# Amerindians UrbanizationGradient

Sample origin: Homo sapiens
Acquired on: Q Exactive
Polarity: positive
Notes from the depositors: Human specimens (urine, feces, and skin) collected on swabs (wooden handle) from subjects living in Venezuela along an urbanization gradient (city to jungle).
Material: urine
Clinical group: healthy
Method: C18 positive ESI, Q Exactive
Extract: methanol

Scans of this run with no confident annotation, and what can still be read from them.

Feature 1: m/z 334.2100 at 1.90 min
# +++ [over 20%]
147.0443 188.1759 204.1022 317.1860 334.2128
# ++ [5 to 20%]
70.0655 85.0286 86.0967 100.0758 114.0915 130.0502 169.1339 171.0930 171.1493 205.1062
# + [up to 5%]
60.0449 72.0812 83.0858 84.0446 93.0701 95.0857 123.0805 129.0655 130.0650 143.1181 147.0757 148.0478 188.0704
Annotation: Low-mass fragments fit 169.1339 C9H17N2O+, 130.0502 C5H8NO3+, 114.0915 C6H12NO+, 100.0758 C5H10NO+, 86.0967 C5H12N+, 85.0286 C4H5O2+, 70.0655 C4H8N+.

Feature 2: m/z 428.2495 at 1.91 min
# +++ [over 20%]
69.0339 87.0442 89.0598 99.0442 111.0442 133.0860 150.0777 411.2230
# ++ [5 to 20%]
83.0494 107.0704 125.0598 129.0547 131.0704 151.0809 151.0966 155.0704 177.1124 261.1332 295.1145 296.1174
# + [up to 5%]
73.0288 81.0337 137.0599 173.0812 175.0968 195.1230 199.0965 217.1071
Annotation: C18H38NO10+; most likely C18H34O10 as [M+NH4]+. No structure assigned. Estimated probability 0.95.
Peak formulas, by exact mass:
411.2230: C18H35O10+ (NH3 lost)
199.0965: C10H15O4+
177.1124: C8H17O4+
173.0812: C8H13O4+
155.0704: C8H11O3+
151.0966: C6H15O4+
137.0599: C8H9O2+
133.0860: C6H13O3+
131.0704: C6H11O3+
129.0547: C6H9O3+
125.0598: C7H9O2+
111.0442: C6H7O2+
107.0704: C4H11O3+
99.0442: C5H7O2+
89.0598: C4H9O2+
87.0442: C4H7O2+
83.0494: C5H7O+
73.0288: C3H5O2+
69.0339: C4H5O+

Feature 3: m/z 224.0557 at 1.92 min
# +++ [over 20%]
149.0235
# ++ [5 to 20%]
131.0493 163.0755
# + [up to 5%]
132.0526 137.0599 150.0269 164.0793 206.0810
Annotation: Precursor loses C2H5NO2 to 149.0235. Ranked ion formulas (unconfirmed): C10H10NO5+, score 0.87. If right, neutral C10H9NO5, [M+H]+. Assuming C10H10NO5+: main product ions: 149.0235 C8H5O3+, 137.0599 C8H9O2+, 131.0493 C9H7O+.

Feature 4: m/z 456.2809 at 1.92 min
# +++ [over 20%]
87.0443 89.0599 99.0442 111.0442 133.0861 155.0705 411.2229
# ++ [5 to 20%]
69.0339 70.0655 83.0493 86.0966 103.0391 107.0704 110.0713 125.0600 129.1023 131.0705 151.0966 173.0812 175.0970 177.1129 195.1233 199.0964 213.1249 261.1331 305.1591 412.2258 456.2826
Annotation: Ion formula probably C20H42NO10+. Another ion of the same compound would help confirm this. Estimated probability 0.62.
Peak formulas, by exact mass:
456.2826: precursor
411.2229: C18H35O10+ (C2H7N lost)
199.0964: C10H15O4+
195.1233: C8H19O5+
177.1129: C8H17O4+
175.0970: C8H15O4+
173.0812: C8H13O4+
155.0705: C8H11O3+
151.0966: C6H15O4+
133.0861: C6H13O3+
131.0705: C6H11O3+
125.0600: C7H9O2+
111.0442: C6H7O2+
107.0704: C4H11O3+
103.0391: C4H7O3+
99.0442: C5H7O2+
89.0599: C4H9O2+
87.0443: C4H7O2+
86.0966: C5H12N+
83.0493: C5H7O+
70.0655: C4H8N+
69.0339: C4H5O+

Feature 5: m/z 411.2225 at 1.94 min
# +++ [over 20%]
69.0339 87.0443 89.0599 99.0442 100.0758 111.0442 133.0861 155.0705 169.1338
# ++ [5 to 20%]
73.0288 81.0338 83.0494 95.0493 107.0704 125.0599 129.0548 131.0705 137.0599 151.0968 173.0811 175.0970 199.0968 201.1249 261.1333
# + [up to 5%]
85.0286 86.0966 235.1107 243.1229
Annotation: C18H35O10+; most likely C18H34O10 as [M+H]+. No structure assigned. Estimated probability 0.86.
Candidates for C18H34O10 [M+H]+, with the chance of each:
0.10 OCCOCCOCCOC1COC2C(OCCOCCOCCO)COC12 (in silico)
0.90 other
Peak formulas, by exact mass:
261.1333: C12H21O6+
199.0968: C10H15O4+
175.0970: C8H15O4+
173.0811: C8H13O4+
155.0705: C8H11O3+
151.0968: C6H15O4+
137.0599: C8H9O2+
133.0861: C6H13O3+
131.0705: C6H11O3+
129.0548: C6H9O3+
125.0599: C7H9O2+
111.0442: C6H7O2+
107.0704: C4H11O3+
99.0442: C5H7O2+
95.0493: C6H7O+
89.0599: C4H9O2+
87.0443: C4H7O2+
85.0286: C4H5O2+
83.0494: C5H7O+
81.0338: C5H5O+
73.0288: C3H5O2+
69.0339: C4H5O+

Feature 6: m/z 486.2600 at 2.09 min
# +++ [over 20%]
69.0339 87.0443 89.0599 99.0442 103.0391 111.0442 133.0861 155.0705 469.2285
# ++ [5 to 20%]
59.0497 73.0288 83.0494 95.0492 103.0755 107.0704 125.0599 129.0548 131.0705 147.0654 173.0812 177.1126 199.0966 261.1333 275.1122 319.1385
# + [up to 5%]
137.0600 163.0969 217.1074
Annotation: Ion formula probably C26H36N3O6+. Estimated probability 0.50.
Peak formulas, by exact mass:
261.1333: C12H21O6+
217.1074: C10H17O5+
199.0966: C10H15O4+
173.0812: C8H13O4+
163.0969: C7H15O4+
155.0705: C8H11O3+
147.0654: C6H11O4+
137.0600: C8H9O2+
131.0705: C6H11O3+
129.0548: C6H9O3+
125.0599: C7H9O2+
111.0442: C6H7O2+
107.0704: C4H11O3+
103.0755: C5H11O2+
103.0391: C4H7O3+
99.0442: C5H7O2+
95.0492: C6H7O+
87.0443: C4H7O2+
83.0494: C5H7O+
73.0288: C3H5O2+
69.0339: C4H5O+
59.0497: C3H7O+

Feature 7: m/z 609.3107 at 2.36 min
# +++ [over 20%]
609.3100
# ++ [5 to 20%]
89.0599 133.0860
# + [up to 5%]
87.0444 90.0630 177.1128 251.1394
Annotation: C26H50NaO14+; most likely C26H50O14 as [M+Na]+. No structure assigned. Another ion of the same compound would help confirm this. Estimated probability 0.80.
Peak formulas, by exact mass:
609.3100: precursor
177.1128: C8H17O4+
133.0860: C6H13O3+
89.0599: C4H9O2+
87.0444: C4H7O2+

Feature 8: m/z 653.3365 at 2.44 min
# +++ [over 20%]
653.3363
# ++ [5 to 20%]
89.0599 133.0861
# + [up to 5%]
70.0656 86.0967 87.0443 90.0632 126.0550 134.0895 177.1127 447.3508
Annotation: Ion formula probably C28H54NaO15+. Another ion of the same compound would help confirm this. Estimated probability 0.75.
Peak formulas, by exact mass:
653.3363: precursor
177.1127: C8H17O4+
133.0861: C6H13O3+
89.0599: C4H9O2+
87.0443: C4H7O2+
